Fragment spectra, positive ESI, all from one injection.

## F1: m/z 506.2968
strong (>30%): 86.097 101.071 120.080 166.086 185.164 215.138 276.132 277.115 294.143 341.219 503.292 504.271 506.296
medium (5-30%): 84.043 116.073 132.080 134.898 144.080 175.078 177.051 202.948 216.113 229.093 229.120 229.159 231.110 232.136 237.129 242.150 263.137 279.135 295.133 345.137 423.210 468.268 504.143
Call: Tentative composition C25H40N5O6+. tR 167 s.
Peak formulas, by exact mass: 506.296: precursor; 423.210: C19H29N5O6+•; 279.135: C14H19N2O4+; 277.115: C9H17N4O6+; 242.150: C11H20N3O3+; 229.159: C16H21O+; 229.120: C13H15N3O+•; 229.093: C8H13N4O4+; 216.113: C12H14N3O+; 215.138: C10H19N2O3+; 185.164: C10H21N2O+; 177.051: C5H9N2O5+; 166.086: C9H12NO2+; 144.080: C10H10N+; 132.080: C9H10N+; 120.080: C8H10N+; 101.071: C4H9N2O+; 86.097: C5H12N+

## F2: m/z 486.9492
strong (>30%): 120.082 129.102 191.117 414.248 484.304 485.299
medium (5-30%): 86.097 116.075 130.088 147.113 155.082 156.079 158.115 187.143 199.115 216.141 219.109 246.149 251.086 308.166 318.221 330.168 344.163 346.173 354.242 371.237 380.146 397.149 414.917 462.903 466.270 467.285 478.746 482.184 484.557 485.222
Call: Fragments with one fitting formula: 147.113 C6H15N2O2+, 129.102 C6H13N2O+. tR 204 s.

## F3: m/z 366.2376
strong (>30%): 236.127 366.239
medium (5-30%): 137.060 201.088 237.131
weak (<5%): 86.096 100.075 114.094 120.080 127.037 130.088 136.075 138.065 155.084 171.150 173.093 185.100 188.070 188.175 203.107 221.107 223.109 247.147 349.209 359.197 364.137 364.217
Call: C19H32N3O4+; most likely C19H31N3O4 as [M+H]+. No structure assigned. tR 122 s.
Peak formulas, by exact mass: 366.239: precursor; 236.127: C13H18NO3+; 203.107: C13H15O2+; 201.088: C11H11N3O+•; 173.093: C7H13N2O3+; 137.060: C8H9O2+; 120.080: C8H10N+; 100.075: C5H10NO+; 86.096: C5H12N+

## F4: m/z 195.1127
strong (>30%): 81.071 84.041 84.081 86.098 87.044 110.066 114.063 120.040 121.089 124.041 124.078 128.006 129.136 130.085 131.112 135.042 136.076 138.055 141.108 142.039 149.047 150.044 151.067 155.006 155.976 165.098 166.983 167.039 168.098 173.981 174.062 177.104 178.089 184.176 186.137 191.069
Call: Tentative composition C10H15N2O2+. tR 90 s.

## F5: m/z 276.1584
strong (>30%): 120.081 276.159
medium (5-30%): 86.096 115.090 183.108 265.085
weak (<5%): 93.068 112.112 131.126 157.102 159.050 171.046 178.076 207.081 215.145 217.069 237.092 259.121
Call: Formula candidates: C16H22NO3+ (score 0.10, explains 30%). Fragments with one fitting formula: 120.081 C8H10N+, 86.096 C5H12N+. tR 152 s.

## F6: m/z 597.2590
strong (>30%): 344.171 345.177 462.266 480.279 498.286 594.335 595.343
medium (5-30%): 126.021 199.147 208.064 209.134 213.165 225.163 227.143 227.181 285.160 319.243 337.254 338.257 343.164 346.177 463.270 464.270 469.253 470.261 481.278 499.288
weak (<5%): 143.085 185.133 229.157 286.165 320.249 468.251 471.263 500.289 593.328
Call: Ion formula C26H46NO10S2+; adduct and structure open. What was isolated is the M+1 isotope of that ion. tR 243 s.

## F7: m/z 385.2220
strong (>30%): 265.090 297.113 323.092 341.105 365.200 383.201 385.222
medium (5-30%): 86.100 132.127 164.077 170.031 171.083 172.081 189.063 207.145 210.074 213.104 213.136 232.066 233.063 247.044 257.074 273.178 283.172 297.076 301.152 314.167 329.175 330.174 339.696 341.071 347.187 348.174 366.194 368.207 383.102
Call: Tentative composition C20H33O7+. This ion alone may not settle the call. Much of the strong signal is not assigned to this ion. tR 179 s.

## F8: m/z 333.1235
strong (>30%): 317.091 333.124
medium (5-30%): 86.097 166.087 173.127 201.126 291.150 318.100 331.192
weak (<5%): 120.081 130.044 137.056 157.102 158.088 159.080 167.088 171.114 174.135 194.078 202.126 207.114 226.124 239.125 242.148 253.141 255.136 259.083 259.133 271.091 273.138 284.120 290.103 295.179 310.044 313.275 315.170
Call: Tentative composition C20H17N2O3+. tR 162 s.

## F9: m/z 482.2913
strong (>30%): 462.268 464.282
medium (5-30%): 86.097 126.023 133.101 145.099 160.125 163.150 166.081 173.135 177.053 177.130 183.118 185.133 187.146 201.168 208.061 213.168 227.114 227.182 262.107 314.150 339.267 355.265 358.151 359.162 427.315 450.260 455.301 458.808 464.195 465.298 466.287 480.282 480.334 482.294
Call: Formula candidates: C26H44NO5S+ (score 0.32, explains 43%). Fragments with one fitting formula: 133.101 C10H13+. tR 269 s.

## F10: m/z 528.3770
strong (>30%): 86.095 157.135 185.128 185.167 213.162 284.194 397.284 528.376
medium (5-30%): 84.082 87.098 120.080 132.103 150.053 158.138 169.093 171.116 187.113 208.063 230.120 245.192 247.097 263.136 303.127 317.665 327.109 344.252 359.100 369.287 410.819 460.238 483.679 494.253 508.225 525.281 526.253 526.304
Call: Fragments with one fitting formula: 171.116 C13H15+, 120.080 C8H10N+. tR 216 s.

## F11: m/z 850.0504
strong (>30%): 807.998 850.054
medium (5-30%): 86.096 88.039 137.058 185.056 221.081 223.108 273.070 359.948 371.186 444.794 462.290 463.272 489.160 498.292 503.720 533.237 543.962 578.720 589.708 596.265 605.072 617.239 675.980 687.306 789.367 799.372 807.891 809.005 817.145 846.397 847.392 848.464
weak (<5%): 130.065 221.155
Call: Fragments with one fitting formula: 88.039 C3H6NO2+, 86.096 C5H12N+. tR 252 s.

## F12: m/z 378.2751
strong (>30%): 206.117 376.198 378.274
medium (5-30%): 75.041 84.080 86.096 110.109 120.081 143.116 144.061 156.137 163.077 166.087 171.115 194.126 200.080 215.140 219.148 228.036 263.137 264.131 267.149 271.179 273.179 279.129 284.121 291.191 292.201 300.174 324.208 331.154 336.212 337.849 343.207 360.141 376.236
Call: C21H36N3O3+; most likely C21H35N3O3 as [M+H]+. No structure assigned. tR 166 s.

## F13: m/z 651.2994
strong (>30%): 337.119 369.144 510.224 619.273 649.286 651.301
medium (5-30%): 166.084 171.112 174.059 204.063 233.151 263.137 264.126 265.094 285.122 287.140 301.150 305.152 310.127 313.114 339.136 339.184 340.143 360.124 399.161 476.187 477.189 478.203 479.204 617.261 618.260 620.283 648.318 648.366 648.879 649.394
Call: C34H43N4O9+; most likely C34H42N4O9 as [M+H]+. No structure assigned. This scan alone may not settle the call. tR 210 s.
Possible structures for C34H42N4O9 [M+H]+ (probability): COC(=O)C1C(=O)c2c([nH]c(CC3NC(=O)C(C)=C3CCO)c2C)C1c1[nH]c(CC2NC(=O)C(CCO)=C2C)c(C)c1CCC(=O)O (in silico) 12%; none of these 88%
Peak formulas, by exact mass: 651.301: precursor; 620.283: C33H40N4O8+•; 619.273: C33H39N4O8+; 617.261: C33H37N4O8+; 510.224: C27H32N3O7+; 478.203: C31H28NO4+; 477.189: C28H29O7+; 476.187: C31H26NO4+; 399.161: C17H25N3O8+•; 369.144: C20H21N2O5+; 360.124: C22H18NO4+; 339.184: C24H23N2+; 337.119: C19H17N2O4+; 313.114: C12H17N4O6+; 305.152: C21H21O2+; 287.140: C16H19N2O3+; 285.122: C16H17N2O3+; 265.094: C11H13N4O4+; 264.126: C17H16N2O+•; 233.151: C13H19N3O+•; 171.112: C8H15N2O2+

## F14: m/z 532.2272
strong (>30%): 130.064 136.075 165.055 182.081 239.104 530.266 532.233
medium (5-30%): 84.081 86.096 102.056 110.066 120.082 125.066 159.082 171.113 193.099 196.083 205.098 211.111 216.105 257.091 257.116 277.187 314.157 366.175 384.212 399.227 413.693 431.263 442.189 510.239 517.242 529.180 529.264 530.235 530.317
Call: Fragments with one fitting formula: 171.113 C8H15N2O2+, 86.096 C5H12N+, 84.081 C5H10N+. tR 164 s.

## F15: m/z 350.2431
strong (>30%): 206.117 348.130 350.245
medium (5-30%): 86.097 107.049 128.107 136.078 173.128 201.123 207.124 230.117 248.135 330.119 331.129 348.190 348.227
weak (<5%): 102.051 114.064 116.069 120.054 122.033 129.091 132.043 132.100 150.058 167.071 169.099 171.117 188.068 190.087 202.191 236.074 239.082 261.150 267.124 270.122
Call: Fragments with one fitting formula: 173.128 C8H17N2O2+, 128.107 C7H14NO+, 107.049 C7H7O+. tR 128 s.

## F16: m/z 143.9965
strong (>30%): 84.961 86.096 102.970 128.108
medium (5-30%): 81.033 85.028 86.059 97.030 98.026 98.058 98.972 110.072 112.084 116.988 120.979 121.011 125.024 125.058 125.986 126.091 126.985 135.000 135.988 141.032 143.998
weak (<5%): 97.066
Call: Mass differences fit H2O to 125.986. tR 31 s.

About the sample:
Organism: Mus musculus
Acquired on: maXis
Preparation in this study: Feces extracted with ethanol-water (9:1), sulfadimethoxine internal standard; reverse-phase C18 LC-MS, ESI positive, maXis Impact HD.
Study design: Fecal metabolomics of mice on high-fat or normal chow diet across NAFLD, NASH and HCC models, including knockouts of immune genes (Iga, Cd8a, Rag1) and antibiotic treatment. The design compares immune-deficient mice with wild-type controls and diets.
Treatment: normal chow diet
Time: 2-3 months
Strain: FVB
Method: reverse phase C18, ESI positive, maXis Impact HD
Extract: ethanol-water (9:1)
Material: feces
Antibiotics: none
Dataset: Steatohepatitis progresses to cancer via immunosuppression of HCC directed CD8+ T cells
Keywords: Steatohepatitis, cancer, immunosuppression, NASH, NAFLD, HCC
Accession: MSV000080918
